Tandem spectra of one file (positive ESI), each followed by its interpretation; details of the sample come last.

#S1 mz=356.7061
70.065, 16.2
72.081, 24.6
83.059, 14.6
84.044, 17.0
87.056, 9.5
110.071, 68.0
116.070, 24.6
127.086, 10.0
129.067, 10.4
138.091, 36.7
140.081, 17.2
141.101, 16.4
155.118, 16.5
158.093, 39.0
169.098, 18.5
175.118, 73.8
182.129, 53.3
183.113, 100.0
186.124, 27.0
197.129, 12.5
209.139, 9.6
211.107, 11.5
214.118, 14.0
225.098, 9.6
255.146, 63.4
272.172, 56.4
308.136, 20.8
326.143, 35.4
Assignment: Fragments with one fitting formula: 140.081 C6H10N3O+, 138.091 C8H12NO+, 116.070 C5H10NO2+, 110.071 C5H8N3+, 72.081 C4H10N+. Formula: undetermined. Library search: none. Retention time: 2.5 min.

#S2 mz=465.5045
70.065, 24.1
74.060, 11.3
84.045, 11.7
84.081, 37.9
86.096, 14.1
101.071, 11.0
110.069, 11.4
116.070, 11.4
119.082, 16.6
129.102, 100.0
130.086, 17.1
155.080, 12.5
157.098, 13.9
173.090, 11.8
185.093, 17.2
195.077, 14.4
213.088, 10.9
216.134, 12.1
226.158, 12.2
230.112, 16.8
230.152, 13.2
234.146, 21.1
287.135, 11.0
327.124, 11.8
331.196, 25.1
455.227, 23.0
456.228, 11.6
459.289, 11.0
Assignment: Fragments with one fitting formula: 130.086 C6H12NO2+, 119.082 C4H11N2O2+, 84.081 C5H10N+, 84.045 C4H6NO+, 70.065 C4H8N+. Formula: undetermined. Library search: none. Retention time: 2.7 min.

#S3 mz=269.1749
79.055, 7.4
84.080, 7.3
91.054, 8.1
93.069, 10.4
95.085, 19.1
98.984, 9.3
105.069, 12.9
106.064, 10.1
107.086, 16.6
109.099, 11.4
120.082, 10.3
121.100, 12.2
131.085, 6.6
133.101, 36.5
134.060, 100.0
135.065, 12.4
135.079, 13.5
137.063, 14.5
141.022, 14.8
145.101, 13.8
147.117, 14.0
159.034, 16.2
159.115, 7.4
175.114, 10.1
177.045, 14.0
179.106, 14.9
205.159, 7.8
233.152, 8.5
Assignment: Fragments with one fitting formula: 147.117 C11H15+, 133.101 C10H13+, 107.086 C8H11+, 105.069 C8H9+, 91.054 C7H7+. Formula: undetermined. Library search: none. Retention time: 2.9 min.

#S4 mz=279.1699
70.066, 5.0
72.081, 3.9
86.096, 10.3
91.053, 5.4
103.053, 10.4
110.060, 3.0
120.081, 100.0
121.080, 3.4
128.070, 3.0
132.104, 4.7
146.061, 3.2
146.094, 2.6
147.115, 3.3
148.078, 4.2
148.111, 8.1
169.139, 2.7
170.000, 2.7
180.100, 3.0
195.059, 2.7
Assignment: C15H23N2O3+; most likely C15H22N2O3 as [M+H]+. No structure assigned. Class: Carboxylic acids and derivatives. This scan alone may not settle the call. Retention time: 3.0 min.

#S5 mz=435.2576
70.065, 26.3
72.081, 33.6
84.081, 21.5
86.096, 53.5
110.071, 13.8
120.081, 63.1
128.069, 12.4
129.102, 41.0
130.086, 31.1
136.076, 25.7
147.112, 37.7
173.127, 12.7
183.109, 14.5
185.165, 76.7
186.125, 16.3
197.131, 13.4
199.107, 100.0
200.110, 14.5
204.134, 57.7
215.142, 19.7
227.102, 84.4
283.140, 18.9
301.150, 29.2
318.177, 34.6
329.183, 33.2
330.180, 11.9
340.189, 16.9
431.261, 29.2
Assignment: Fragments with one fitting formula: 147.112 C6H15N2O2+, 129.102 C6H13N2O+, 120.081 C8H10N+, 86.096 C5H12N+, 72.081 C4H10N+. Formula: undetermined. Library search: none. Retention time: 3.0 min.

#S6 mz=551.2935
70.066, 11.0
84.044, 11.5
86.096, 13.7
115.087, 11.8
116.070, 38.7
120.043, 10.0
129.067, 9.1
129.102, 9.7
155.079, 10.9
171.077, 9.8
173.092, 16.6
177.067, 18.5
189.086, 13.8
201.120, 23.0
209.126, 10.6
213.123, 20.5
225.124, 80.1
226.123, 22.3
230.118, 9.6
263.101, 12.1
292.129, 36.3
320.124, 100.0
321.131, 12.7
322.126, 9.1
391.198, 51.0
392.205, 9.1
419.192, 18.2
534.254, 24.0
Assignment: Fragments with one fitting formula: 173.092 C7H13N2O3+, 171.077 C7H11N2O3+, 129.102 C6H13N2O+, 86.096 C5H12N+, 84.044 C4H6NO+. Formula: undetermined. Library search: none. Retention time: 3.0 min.

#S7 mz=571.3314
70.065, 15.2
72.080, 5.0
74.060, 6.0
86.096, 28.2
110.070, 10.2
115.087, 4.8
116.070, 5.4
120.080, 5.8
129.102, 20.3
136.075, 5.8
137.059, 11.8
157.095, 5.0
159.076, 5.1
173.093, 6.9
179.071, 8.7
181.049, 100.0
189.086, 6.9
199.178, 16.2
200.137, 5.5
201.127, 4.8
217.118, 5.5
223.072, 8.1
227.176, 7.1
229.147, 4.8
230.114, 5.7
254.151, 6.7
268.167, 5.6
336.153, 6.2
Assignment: Fragments with one fitting formula: 136.075 C8H10NO+, 116.070 C5H10NO2+, 86.096 C5H12N+, 74.060 C3H8NO+, 70.065 C4H8N+. Formula: undetermined. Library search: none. Retention time: 3.4 min.

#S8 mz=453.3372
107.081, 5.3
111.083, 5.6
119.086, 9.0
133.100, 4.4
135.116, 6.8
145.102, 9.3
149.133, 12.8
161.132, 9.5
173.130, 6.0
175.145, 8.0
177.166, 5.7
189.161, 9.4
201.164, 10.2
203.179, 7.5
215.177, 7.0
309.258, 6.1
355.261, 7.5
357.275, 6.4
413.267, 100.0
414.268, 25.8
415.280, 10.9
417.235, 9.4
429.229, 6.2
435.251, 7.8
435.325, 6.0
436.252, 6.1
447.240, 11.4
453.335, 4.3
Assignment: Ion formula probably C30H45O3+. Some main peaks are unassigned, so the spectrum may be mixed. Retention time: 5.5 min.

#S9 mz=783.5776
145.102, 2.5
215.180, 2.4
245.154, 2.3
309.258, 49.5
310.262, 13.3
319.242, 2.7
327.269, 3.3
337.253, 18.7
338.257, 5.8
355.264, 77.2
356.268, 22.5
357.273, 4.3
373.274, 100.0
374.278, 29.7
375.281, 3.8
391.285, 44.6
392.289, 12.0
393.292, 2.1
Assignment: [M+H]+ of C48H78O8; a weak lead is CC(CCC(=O)O)C1CCC2C3C(O)CC4CC(OC(=O)CCC(C)C5CCC6C7C(O)CC8CC(O)CCC8(C)C7CC(O)C56C)CCC4(C)C3CCC12C or something close to it. This scan alone may not settle the call. Retention time: 5.7 min.
Possible structures for C48H78O8 [M+H]+ (probability): CC(CCC(=O)O)C1CCC2C3C(O)CC4CC(OC(=O)CCC(C)C5CCC6C7C(O)CC8CC(O)CCC8(C)C7CC(O)C56C)CCC4(C)C3CCC12C, p=0.27; CC(CCC(=O)OC1CCC2(C)C(C1)CC(O)C1C2CC(O)C2(C)C(C(C)CCC(=O)O)CCC12)C1CCC2C3CCC4CC(O)CCC4(C)C3CC(O)C12C, p=0.07; CC(CCC(=O)OC1CCC2(C)C(C1)CC(O)C1C2CC(O)C2(C)C(C(C)CCC(=O)O)CCC12)C1CCC2C3C(O)CC4CC(O)CCC4(C)C3CCC12C, p=0.05; none of these, p=0.61

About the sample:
Organism: Acinonyx jubatus
Mass spectrometer: maXis
Time: DAY 181
Health: healthy
Method: C18 positive ESI maXis
Material: feces
Data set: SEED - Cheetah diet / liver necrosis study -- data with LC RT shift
Tags: cheetah, liver, diet, food, fecal, retention time shift
MassIVE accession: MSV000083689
